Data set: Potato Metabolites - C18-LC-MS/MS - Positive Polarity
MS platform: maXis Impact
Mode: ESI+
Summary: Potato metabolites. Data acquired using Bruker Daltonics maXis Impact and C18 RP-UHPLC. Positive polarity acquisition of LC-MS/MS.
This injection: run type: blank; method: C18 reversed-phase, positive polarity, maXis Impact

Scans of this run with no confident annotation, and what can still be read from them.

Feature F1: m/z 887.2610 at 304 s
132.990,4
271.060,100 [C15H11O5+]
272.061,25
273.068,7
433.112,16 [C21H21O10+]
434.111,4
725.201,18
726.212,5
887.267,6 [C42H47O21+ precursor]
Result: Likely formula C42H47O21 ([M]+, ion C42H47O21+). Estimated probability 0.88.
Candidates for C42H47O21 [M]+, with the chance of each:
0.46 Pelargonidin 3-(4'''-p-coumarylrutinoside)-5-glucoside, CC1OC(OCC2OC(Oc3cc4c(OC5OC(CO)C(O)C(O)C5O)cc(O)cc4[o+]c3-c3ccc(O)cc3)C(O)C(O)C2O)C(O)C(O)C1OC(=O)C=Cc1ccc(O)cc1
0.54 something else

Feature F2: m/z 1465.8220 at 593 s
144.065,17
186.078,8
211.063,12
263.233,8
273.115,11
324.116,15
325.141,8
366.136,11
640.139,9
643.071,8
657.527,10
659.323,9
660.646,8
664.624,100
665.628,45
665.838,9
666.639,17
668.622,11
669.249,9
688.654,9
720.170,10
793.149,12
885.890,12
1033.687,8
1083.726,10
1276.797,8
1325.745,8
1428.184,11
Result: Ion formula probably C72H125N2O26S+. Some main peaks are unassigned, so the spectrum may be mixed.

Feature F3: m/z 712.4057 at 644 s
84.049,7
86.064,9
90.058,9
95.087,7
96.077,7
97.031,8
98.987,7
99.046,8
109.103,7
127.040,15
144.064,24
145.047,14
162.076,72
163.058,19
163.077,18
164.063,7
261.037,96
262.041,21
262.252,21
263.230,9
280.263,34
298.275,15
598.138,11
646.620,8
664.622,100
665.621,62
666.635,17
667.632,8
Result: Fragments with one fitting formula: 127.040 C6H7O3+. No confident formula. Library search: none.

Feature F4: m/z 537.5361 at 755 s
145.025,6
178.908,8
182.072,7
185.040,6
203.056,5
218.991,6
219.053,7
239.235,5
258.826,7
260.072,6
262.817,6
281.295,50 [C18H37N2+]
282.281,100 [C18H36NO+]
283.285,25
283.326,6
284.090,7
284.288,6
299.306,15 [C18H39N2O+]
300.296,9
302.161,8
310.302,7
333.879,7
339.274,6
352.116,5
371.158,8
372.149,6
534.339,7
535.338,7
Result: Likely formula C34H68N2O2 ([M+H]+, ion C34H69N2O2+). Estimated probability 0.80.
Candidates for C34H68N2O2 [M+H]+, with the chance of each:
0.35 N-[2-(hexadecanoylamino)ethyl]hexadecanamide, CCCCCCCCCCCCCCCC(=O)NCCNC(=O)CCCCCCCCCCCCCCC
0.07 2-hexyl-N-[2-(2-hexyldecanoylamino)ethyl]decanamide, CCCCCCCCC(CCCCCC)C(=O)NCCNC(=O)C(CCCCCC)CCCCCCCC
0.58 something else

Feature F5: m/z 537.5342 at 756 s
115.969,5
117.956,5
176.077,4
177.073,6
183.055,5
203.065,4
254.235,8
254.258,7
279.840,4
281.208,5
281.291,20
282.279,100 [C18H36NO+]
283.283,33
284.284,4
297.091,4
299.301,19
301.306,12
306.287,5
371.145,4
418.030,4
454.803,6
454.943,4
517.009,5
528.026,4
535.321,12
Result: Likely formula C34H68N2O2 ([M+H]+, ion C34H69N2O2+). This scan alone may not settle the call. Estimated probability 0.75.
Candidates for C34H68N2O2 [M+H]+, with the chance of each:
0.25 N-[2-(hexadecanoylamino)ethyl]hexadecanamide, CCCCCCCCCCCCCCCC(=O)NCCNC(=O)CCCCCCCCCCCCCCC
0.05 2-hexyl-N-[2-(2-hexyldecanoylamino)ethyl]decanamide, CCCCCCCCC(CCCCCC)C(=O)NCCNC(=O)C(CCCCCC)CCCCCCCC
0.70 something else

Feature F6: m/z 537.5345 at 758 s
279.118,4
281.295,17 [C18H37N2+]
282.279,100 [C18H36NO+]
283.283,20
284.287,4
299.257,5
299.303,34 [C18H39N2O+]
300.308,14
399.392,4 [C24H51N2O2+]
535.314,6
537.530,12 [C34H69N2O2+ precursor]
Result: [M+H]+ of C34H68N2O2; a weak lead is N-[2-(hexadecanoylamino)ethyl]hexadecanamide, CCCCCCCCCCCCCCCC(=O)NCCNC(=O)CCCCCCCCCCCCCCC or something close to it. Class: Fatty Acyls. Estimated probability 0.64.
Candidates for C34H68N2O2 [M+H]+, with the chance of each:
0.64 N-[2-(hexadecanoylamino)ethyl]hexadecanamide, CCCCCCCCCCCCCCCC(=O)NCCNC(=O)CCCCCCCCCCCCCCC
0.36 something else

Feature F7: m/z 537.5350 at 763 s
139.053,6
154.971,7
214.090,4
216.895,4
281.293,35 [C18H37N2+]
282.279,100 [C18H36NO+]
283.279,20
284.280,9
299.306,28 [C18H39N2O+]
300.306,10
367.149,5
535.322,4
537.535,4 [C34H69N2O2+ precursor]
Result: [M+H]+ of C34H68N2O2; a weak lead is N-[2-(hexadecanoylamino)ethyl]hexadecanamide, CCCCCCCCCCCCCCCC(=O)NCCNC(=O)CCCCCCCCCCCCCCC or something close to it. Class: Fatty Acyls. Estimated probability 0.64.
Candidates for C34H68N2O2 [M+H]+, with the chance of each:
0.64 N-[2-(hexadecanoylamino)ethyl]hexadecanamide, CCCCCCCCCCCCCCCC(=O)NCCNC(=O)CCCCCCCCCCCCCCC
0.36 something else
